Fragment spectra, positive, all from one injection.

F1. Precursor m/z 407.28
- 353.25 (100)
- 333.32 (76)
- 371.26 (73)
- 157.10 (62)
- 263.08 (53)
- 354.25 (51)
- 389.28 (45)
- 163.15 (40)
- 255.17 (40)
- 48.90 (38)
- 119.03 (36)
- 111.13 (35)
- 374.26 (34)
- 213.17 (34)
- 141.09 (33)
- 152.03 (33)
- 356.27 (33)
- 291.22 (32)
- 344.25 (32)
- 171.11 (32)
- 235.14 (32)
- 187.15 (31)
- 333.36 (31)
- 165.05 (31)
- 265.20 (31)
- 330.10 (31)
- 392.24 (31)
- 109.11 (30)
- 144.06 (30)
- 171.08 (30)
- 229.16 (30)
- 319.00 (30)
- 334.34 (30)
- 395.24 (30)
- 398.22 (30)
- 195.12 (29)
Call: Tentative composition C24H39O5+. tR 26.9 min.

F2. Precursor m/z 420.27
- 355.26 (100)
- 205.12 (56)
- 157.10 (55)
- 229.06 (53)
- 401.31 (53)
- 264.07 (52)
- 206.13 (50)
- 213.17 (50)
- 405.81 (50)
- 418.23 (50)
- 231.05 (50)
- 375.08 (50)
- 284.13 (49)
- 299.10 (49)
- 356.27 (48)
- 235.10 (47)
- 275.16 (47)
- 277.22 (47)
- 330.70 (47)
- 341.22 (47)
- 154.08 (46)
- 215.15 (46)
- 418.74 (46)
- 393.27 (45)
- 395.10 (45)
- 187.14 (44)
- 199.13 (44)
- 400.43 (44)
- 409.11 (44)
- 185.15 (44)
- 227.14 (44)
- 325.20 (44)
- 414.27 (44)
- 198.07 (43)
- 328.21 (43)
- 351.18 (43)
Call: Tentative composition C24H38NO5+. tR 26.9 min.

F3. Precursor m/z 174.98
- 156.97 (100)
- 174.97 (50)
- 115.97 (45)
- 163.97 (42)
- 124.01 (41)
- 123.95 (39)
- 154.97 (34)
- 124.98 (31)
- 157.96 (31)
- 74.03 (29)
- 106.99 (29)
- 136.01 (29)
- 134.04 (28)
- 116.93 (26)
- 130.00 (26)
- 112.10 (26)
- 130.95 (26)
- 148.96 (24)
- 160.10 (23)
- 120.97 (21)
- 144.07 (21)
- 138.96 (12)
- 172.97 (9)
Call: Likely inorganic or metal-containing ion. tR 27.4 min.

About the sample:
Organism: Mus musculus
MS platform: maXis
Material: feces
Data set: Autism MIA mouse model 20140808
Tags: proteomics
Repository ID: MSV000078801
